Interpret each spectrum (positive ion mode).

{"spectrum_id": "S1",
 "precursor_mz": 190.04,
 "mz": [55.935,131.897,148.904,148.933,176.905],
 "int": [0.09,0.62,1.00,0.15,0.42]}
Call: Likely inorganic or metal-containing ion. A better scan would help confirm this. (p = 0.78). Observed at 3.6 min.

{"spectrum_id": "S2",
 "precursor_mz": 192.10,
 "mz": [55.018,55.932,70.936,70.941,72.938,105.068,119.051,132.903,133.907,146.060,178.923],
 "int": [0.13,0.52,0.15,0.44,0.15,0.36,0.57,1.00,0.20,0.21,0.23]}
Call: Likely inorganic or metal-containing ion. A better scan would help confirm this. (p = 0.78). Observed at 3.6 min.

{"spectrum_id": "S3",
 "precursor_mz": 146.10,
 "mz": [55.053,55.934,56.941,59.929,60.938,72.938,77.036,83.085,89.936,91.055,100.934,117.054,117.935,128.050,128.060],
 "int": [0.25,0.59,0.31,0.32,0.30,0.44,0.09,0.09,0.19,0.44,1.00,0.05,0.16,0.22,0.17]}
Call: Likely inorganic or metal-containing ion. A better scan would help confirm this. (p = 0.78). Observed at 3.6 min.

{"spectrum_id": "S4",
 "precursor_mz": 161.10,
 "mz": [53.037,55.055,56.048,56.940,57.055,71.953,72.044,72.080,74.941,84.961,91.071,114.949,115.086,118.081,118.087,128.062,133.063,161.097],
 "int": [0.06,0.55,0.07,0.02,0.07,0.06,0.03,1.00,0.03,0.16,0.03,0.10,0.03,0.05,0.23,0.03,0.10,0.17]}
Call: Likely inorganic or metal-containing ion. A better scan would help confirm this. (p = 0.78). Observed at 3.6 min.

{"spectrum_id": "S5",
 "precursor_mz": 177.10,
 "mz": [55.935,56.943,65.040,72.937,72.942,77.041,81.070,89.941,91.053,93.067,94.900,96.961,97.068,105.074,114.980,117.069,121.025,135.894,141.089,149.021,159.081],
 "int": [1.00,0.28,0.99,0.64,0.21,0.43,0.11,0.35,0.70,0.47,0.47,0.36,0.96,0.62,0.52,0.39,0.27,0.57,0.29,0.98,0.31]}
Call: By mass alone: 117.069 C9H9+, 81.070 C6H9+. Observed at 3.7 min.

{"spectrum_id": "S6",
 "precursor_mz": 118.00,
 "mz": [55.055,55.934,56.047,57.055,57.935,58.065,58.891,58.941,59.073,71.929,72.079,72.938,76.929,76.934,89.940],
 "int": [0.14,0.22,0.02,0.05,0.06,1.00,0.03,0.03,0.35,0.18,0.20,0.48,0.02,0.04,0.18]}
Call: Likely inorganic or metal-containing ion. (p = 0.80). Observed at 3.7 min.

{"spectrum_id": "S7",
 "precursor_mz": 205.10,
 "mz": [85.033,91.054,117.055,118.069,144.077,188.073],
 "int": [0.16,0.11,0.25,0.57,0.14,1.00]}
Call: By mass alone: 91.054 C7H7+. Observed at 3.7 min.

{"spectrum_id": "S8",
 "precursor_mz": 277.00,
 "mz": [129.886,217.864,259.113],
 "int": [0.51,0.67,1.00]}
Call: Likely inorganic or metal-containing ion. (p = 0.80). Observed at 3.7 min.

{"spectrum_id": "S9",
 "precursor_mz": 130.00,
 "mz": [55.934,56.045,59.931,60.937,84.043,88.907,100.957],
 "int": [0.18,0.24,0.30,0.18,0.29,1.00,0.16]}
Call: Likely inorganic or metal-containing ion. (p = 0.80). Observed at 3.7 min.

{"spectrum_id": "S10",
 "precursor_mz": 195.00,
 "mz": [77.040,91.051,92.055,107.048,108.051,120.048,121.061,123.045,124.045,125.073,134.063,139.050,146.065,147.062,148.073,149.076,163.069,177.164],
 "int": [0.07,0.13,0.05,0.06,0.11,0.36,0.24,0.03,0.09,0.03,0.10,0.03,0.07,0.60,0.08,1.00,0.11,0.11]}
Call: Likely inorganic or metal-containing ion. A better scan would help confirm this. (p = 0.78). Observed at 3.7 min.

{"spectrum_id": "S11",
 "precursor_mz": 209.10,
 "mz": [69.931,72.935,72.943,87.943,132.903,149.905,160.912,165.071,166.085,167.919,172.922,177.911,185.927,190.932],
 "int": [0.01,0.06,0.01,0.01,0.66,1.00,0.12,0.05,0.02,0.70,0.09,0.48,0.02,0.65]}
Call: Likely inorganic or metal-containing ion. (p = 0.80) The spectrum may be mixed. Observed at 3.7 min.

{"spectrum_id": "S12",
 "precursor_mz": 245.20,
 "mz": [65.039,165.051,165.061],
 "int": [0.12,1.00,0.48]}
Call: Likely inorganic or metal-containing ion. A better scan would help confirm this. (p = 0.78). Observed at 3.7 min.

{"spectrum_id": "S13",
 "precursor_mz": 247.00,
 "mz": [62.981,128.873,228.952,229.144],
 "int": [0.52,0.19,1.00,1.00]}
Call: Likely inorganic or metal-containing ion. A better scan would help confirm this. (p = 0.78). Observed at 3.7 min.

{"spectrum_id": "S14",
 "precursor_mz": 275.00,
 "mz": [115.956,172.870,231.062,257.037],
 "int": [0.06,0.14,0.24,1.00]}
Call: Likely inorganic or metal-containing ion. A better scan would help confirm this. (p = 0.78). Observed at 3.7 min.

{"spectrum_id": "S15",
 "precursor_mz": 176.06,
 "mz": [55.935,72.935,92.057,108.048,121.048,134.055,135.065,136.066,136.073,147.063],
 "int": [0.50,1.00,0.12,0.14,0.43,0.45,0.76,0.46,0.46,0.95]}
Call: Likely inorganic or metal-containing ion. A better scan would help confirm this. (p = 0.78). Observed at 3.7 min.

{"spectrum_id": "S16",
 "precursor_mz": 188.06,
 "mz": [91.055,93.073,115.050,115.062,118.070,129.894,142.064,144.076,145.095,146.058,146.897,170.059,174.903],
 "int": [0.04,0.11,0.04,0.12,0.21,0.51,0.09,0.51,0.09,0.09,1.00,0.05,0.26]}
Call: Likely inorganic or metal-containing ion. (p = 0.80). Observed at 3.7 min.

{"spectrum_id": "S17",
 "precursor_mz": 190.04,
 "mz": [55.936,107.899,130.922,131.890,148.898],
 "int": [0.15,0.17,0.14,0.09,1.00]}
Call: Likely inorganic or metal-containing ion. A better scan would help confirm this. (p = 0.78). Observed at 3.7 min.

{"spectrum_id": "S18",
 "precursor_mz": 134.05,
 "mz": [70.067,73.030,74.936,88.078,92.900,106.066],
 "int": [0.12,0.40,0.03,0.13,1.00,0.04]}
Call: Likely inorganic or metal-containing ion. A better scan would help confirm this. (p = 0.78). Observed at 3.7 min.

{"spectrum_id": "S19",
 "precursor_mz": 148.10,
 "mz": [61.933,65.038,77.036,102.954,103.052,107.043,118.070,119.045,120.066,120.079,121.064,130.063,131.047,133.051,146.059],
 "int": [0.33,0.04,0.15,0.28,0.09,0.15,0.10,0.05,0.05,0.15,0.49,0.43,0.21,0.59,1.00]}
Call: Likely inorganic or metal-containing ion. A better scan would help confirm this. (p = 0.78). Observed at 3.7 min.

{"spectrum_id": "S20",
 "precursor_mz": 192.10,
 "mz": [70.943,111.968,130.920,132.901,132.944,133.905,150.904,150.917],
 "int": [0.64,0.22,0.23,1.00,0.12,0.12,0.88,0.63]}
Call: Likely inorganic or metal-containing ion. A better scan would help confirm this. (p = 0.78). Observed at 3.7 min.

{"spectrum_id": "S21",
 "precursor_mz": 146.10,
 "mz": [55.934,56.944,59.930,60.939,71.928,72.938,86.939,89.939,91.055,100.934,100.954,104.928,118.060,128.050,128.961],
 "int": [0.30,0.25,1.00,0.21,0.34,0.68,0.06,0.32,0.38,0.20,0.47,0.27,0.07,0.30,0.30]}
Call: Likely inorganic or metal-containing ion. (p = 0.80). Observed at 3.7 min.

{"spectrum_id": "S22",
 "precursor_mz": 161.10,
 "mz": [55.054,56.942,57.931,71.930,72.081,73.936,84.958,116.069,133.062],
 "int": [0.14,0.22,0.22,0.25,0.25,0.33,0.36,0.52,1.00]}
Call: Likely inorganic or metal-containing ion. A better scan would help confirm this. (p = 0.78). Observed at 3.7 min.

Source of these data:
Sample origin: Mus musculus
Acquired on: ABI Sciex 5600 TripleTOF
Study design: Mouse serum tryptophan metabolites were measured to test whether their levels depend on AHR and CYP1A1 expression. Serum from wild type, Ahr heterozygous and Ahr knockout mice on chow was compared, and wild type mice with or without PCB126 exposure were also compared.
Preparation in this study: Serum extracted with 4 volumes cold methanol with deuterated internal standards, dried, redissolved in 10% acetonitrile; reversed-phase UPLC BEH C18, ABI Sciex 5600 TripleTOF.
Run details: material: serum; treatment: none (chow diet); genotype: Ahr heterozygous (Ahr+/-); chromatography: Reversed phase; ACQUITY UPLC BEH C18 (100 x 2.1mm,1.7um)
Study: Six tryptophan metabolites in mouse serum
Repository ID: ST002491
